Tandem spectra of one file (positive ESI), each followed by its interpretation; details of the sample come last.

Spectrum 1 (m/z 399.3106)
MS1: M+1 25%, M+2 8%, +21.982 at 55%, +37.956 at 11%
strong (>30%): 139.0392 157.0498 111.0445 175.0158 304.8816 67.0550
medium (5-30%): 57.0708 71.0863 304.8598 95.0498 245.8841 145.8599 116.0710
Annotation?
Ion C23H43O5+, likely [M+H]+ of C23H42O5; structure open. Estimated probability 0.87. Elutes at 16.1 min. Energy setting: 55.
Peak formulas, by exact mass: 157.0498 = C7H9O4+; 139.0392 = C7H7O3+; 111.0445 = C6H7O2+; 95.0498 = C6H7O+; 71.0863 = C5H11+; 67.0550 = C5H7+; 57.0708 = C4H9+

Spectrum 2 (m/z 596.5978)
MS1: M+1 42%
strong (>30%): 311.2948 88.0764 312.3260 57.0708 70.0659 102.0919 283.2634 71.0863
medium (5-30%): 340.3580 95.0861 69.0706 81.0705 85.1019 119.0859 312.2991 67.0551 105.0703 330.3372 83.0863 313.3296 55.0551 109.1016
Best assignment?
Ion formula C38H78NO3+; adduct and structure open. Estimated probability 0.99. Elutes at 16.1 min. Energy setting: 55.
Peak formulas, by exact mass: 340.3580 = C22H46NO+; 330.3372 = C20H44NO2+; 119.0859 = C9H11+; 109.1016 = C8H13+; 105.0703 = C8H9+; 95.0861 = C7H11+; 85.1019 = C6H13+; 83.0863 = C6H11+; 81.0705 = C6H9+; 71.0863 = C5H11+; 69.0706 = C5H9+; 67.0551 = C5H7+; 57.0708 = C4H9+; 55.0551 = C4H7+

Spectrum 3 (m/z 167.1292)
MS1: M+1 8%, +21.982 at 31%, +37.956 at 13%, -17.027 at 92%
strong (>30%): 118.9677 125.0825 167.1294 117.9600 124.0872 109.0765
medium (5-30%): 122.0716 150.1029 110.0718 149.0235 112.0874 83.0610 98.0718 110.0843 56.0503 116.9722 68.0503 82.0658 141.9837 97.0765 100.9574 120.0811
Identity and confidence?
Ion formula probably C8H15N4+. Estimated probability 0.81. Elutes at 16.1 min. Energy setting: 55.
Peak formulas, by exact mass: 167.1294 = C8H15N4+ (precursor); 150.1029 = C8H12N3+; 125.0825 = C5H9N4+; 124.0872 = C6H10N3+; 122.0716 = C6H8N3+; 112.0874 = C5H10N3+; 110.0718 = C5H8N3+; 109.0765 = C6H9N2+; 98.0718 = C4H8N3+; 97.0765 = C5H9N2+; 83.0610 = C4H7N2+; 82.0658 = C5H8N+; 68.0503 = C4H6N+; 56.0503 = C3H6N+

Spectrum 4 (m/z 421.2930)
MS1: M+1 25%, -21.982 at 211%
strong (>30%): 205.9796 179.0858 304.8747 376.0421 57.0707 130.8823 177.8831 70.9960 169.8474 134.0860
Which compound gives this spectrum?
Ion formula C23H42NaO5+; adduct and structure open. Another ion of the same compound would help confirm this. Some main peaks are unassigned, so the spectrum may be mixed. Elutes at 16.1 min. Energy setting: 55.

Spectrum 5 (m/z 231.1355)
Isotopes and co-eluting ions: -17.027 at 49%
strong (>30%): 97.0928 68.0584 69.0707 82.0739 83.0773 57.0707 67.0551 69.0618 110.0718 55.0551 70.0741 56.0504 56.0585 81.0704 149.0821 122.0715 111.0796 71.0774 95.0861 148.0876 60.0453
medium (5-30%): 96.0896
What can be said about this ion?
Ion formula probably C11H15N6+. Another ion of the same compound would help confirm this. Elutes at 16.1 min. Energy setting: 55.

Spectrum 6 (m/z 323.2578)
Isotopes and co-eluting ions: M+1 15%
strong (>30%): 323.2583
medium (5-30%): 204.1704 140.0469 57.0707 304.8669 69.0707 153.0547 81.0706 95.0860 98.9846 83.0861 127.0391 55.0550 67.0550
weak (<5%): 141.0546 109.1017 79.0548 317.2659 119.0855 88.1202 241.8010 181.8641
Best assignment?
Ion formula probably C20H35O3+. Estimated probability 0.59. Elutes at 16.2 min. Energy setting: 55.
Peak formulas, by exact mass: 323.2583 = C20H35O3+ (precursor); 153.0547 = C8H9O3+; 141.0546 = C7H9O3+; 140.0469 = C7H8O3+•; 127.0391 = C6H7O3+; 119.0855 = C9H11+; 109.1017 = C8H13+; 95.0860 = C7H11+; 83.0861 = C6H11+; 81.0706 = C6H9+; 79.0548 = C6H7+; 69.0707 = C5H9+; 67.0550 = C5H7+; 57.0707 = C4H9+; 55.0550 = C4H7+

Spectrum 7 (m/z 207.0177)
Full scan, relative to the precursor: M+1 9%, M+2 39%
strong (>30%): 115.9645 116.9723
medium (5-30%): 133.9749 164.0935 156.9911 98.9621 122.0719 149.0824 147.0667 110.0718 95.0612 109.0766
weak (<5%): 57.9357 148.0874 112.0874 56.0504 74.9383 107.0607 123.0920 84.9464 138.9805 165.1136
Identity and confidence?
Probably not a sample metabolite as such: nickel adduct ion, NiC7H9N4+. Estimated probability 0.56. Elutes at 16.2 min. Energy setting: 55.

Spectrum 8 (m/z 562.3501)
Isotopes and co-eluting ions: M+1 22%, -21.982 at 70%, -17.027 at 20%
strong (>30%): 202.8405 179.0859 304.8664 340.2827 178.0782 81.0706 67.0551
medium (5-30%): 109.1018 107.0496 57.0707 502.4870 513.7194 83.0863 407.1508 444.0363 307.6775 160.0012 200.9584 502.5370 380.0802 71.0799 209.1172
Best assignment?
Low-mass fragments fit 109.1018 C8H13+, 107.0496 C7H7O+, 83.0863 C6H11+, 81.0706 C6H9+, 67.0551 C5H7+, 57.0707 C4H9+. Elutes at 16.2 min. Energy setting: 55.

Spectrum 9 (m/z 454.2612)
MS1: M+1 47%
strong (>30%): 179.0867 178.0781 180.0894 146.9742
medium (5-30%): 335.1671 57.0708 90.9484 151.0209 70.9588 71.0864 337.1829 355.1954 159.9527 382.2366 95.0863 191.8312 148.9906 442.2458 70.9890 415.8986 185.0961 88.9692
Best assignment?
Low-mass fragments fit 95.0863 C7H11+, 71.0864 C5H11+. Elutes at 16.2 min. Energy setting: 55.

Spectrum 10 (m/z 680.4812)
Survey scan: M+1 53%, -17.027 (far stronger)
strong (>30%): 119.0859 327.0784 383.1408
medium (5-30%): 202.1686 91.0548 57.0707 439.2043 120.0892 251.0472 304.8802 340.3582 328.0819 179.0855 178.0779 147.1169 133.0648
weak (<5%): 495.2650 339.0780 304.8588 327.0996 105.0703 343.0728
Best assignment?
Ion C42H67NO4P+, likely [M+NH4]+ of C42H63O4P; structure open. Estimated probability 0.78. Elutes at 16.2 min. Energy setting: 55.
Peak formulas, by exact mass: 439.2043 = C26H32O4P+; 340.3582 = C22H46NO+; 251.0472 = C12H12O4P+; 179.0855 = C14H11+; 147.1169 = C11H15+; 133.0648 = C9H9O+; 119.0859 = C9H11+; 105.0703 = C8H9+; 91.0548 = C7H7+; 57.0707 = C4H9+
Candidates for C42H63O4P [M+NH4]+, with the chance of each: 24% Tris(2,4-di-tert-butylphenyl)phosphate, CC(C)(C)c1ccc(OP(=O)(Oc2ccc(C(C)(C)C)cc2C(C)(C)C)Oc2ccc(C(C)(C)C)cc2C(C)(C)C)c(C(C)(C)C)c1; 4% tris[2-(2,4,4-trimethylpentan-2-yl)phenyl] phosphate, CC(C)(C)CC(C)(C)c1ccccc1OP(=O)(Oc1ccccc1C(C)(C)CC(C)(C)C)Oc1ccccc1C(C)(C)CC(C)(C)C; 3% tris[4-(2,4,4-trimethylpentan-2-yl)phenyl] phosphate, CC(C)(C)CC(C)(C)c1ccc(OP(=O)(Oc2ccc(C(C)(C)CC(C)(C)C)cc2)Oc2ccc(C(C)(C)CC(C)(C)C)cc2)cc1; 69% other

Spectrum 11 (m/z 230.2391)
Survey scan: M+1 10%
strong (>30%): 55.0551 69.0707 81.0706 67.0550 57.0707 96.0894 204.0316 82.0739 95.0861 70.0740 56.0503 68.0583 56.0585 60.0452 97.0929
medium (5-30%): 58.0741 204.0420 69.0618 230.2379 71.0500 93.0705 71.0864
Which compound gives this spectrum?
Ion formula probably C14H30NO+. The selected precursor is its M+2 isotope peak. Elutes at 16.2 min. Energy setting: 55.

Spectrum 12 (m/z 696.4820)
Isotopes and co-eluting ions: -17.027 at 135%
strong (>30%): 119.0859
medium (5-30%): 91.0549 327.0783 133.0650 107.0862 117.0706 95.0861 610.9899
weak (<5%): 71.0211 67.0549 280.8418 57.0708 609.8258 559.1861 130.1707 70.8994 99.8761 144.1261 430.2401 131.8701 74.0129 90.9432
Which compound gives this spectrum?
Low-mass fragments fit 133.0650 C9H9O+, 119.0859 C9H11+, 117.0706 C9H9+, 107.0862 C8H11+, 95.0861 C7H11+, 91.0549 C7H7+. Elutes at 16.2 min. Energy setting: 55.

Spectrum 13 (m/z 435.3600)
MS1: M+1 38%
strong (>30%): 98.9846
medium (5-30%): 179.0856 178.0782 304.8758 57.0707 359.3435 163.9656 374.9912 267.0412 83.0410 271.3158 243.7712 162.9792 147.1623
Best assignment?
Likely Tris(2-ethylhexyl)phosphate, CCCCC(CC)COP(=O)(OCC(CC)CCCC)OCC(CC)CCCC or a close isomer (C24H51O4P, [M+H]+). Estimated probability 0.83. Elutes at 16.2 min. Energy setting: 55.
Peak formulas, by exact mass: 98.9846 = H4O4P+; 57.0707 = C4H9+
Candidates for C24H51O4P [M+H]+, with the chance of each: 39% Tris(2-ethylhexyl)phosphate, CCCCC(CC)COP(=O)(OCC(CC)CCCC)OCC(CC)CCCC; 5% 2-ethylhexyl bis(6-methylheptyl) phosphate, CCCCC(CC)COP(=O)(OCCCCCC(C)C)OCCCCCC(C)C; 3% bis(2-ethylhexyl) 6-methylheptyl phosphate, CCCCC(CC)COP(=O)(OCCCCCC(C)C)OCC(CC)CCCC; 53% other

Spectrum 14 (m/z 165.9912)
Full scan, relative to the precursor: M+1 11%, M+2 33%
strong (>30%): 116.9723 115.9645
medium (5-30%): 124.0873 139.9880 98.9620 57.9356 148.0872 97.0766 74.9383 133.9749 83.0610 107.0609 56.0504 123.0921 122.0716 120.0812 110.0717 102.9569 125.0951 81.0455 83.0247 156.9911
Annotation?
Unassigned. Elutes at 16.2 min. Energy setting: 55.

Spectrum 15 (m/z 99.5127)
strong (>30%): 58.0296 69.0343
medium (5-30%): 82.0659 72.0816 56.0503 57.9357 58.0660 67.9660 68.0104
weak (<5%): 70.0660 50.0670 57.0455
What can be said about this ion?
Unassigned. The spectrum may be mixed. Elutes at 16.3 min. Energy setting: 55.

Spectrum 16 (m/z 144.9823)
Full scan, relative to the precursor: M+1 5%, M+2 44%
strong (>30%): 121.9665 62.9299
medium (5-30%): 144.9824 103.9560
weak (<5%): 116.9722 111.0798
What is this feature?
Likely inorganic or metal-containing ion. Estimated probability 0.80. Elutes at 16.3 min. Energy setting: 55.

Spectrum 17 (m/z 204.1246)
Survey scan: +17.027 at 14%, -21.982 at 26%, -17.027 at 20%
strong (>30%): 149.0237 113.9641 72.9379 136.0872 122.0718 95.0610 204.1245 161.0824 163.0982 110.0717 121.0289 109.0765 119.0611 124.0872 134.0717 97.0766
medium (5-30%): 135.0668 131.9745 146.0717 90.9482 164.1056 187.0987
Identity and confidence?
Ion formula C10H14N5+; adduct and structure open. Another ion of the same compound would help confirm this. Estimated probability 0.97. Elutes at 16.3 min. Energy setting: 55.
Peak formulas, by exact mass: 204.1245 = C10H14N5+ (precursor); 187.0987 = C10H11N4+; 164.1056 = C8H12N4+•; 163.0982 = C8H11N4+; 161.0824 = C8H9N4+; 146.0717 = C8H8N3+; 136.0872 = C7H10N3+; 135.0668 = C6H7N4+; 134.0717 = C7H8N3+; 124.0872 = C6H10N3+; 122.0718 = C6H8N3+; 119.0611 = C7H7N2+; 110.0717 = C5H8N3+; 109.0765 = C6H9N2+; 97.0766 = C5H9N2+; 95.0610 = C5H7N2+

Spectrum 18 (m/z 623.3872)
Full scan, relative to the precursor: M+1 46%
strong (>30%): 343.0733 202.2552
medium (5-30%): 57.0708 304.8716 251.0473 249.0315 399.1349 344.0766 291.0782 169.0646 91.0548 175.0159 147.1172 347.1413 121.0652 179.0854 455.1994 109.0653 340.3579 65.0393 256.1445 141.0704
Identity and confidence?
Low-mass fragments fit 147.1172 C11H15+, 141.0704 C11H9+, 121.0652 C8H9O+, 109.0653 C7H9O+, 91.0548 C7H7+, 65.0393 C5H5+. Elutes at 16.3 min. Energy setting: 55.

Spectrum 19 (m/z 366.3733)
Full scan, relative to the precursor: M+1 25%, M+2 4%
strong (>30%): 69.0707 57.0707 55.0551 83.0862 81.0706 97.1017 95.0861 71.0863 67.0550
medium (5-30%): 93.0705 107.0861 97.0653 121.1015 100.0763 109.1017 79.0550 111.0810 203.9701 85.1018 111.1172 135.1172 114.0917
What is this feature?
Ion C24H48NO+, likely [M+H]+ of C24H47NO; structure open. Estimated probability 0.92. Elutes at 16.3 min. Energy setting: 55.
Peak formulas, by exact mass: 135.1172 = C10H15+; 121.1015 = C9H13+; 114.0917 = C6H12NO+; 111.1172 = C8H15+; 111.0810 = C7H11O+; 109.1017 = C8H13+; 107.0861 = C8H11+; 100.0763 = C5H10NO+; 97.1017 = C7H13+; 97.0653 = C6H9O+; 95.0861 = C7H11+; 93.0705 = C7H9+; 85.1018 = C6H13+; 83.0862 = C6H11+; 81.0706 = C6H9+; 79.0550 = C6H7+; 71.0863 = C5H11+; 69.0707 = C5H9+; 67.0550 = C5H7+; 57.0707 = C4H9+; 55.0551 = C4H7+

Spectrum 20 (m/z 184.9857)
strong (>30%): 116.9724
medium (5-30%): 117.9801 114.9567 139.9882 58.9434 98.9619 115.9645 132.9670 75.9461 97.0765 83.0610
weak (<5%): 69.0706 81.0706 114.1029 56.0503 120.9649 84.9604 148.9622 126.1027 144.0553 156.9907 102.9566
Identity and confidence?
Likely inorganic or metal-containing ion. This scan alone may not settle the call. Estimated probability 0.78. Elutes at 16.3 min. Energy setting: 55.

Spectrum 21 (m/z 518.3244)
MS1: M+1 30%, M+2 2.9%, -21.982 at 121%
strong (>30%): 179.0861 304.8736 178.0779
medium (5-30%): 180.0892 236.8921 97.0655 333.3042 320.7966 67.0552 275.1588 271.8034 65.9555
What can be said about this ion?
Ion C31H45NNaO4+, likely [M+Na]+ of C31H45NO4; structure open. Another ion of the same compound would help confirm this. Estimated probability 0.89. Elutes at 16.3 min. Energy setting: 55.
Peak formulas, by exact mass: 333.3042 = C22H39NO+•; 179.0861 = C14H11+; 178.0779 = C14H10+•; 97.0655 = C6H9O+; 67.0552 = C5H7+

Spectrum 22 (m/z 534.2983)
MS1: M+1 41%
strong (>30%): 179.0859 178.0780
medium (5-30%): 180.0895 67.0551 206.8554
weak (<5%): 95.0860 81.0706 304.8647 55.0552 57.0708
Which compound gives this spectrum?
Ion C31H45KNO4+, likely [M+K]+ of C31H45NO4; structure open. Another ion of the same compound would help confirm this. Estimated probability 0.88. Elutes at 16.3 min. Energy setting: 55.
Peak formulas, by exact mass: 179.0859 = C14H11+; 178.0780 = C14H10+•; 95.0860 = C7H11+; 81.0706 = C6H9+; 67.0551 = C5H7+

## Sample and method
Source: Bacteroides fragilis
Instrument: Thermo Q-Exactive HF
Material: microbial cells
Strain: ATCC 25285
Treatment: 13C-labelled inulin tracer
Time: 24 h
Method: Fmoc-derivatization-LC-HRMS
This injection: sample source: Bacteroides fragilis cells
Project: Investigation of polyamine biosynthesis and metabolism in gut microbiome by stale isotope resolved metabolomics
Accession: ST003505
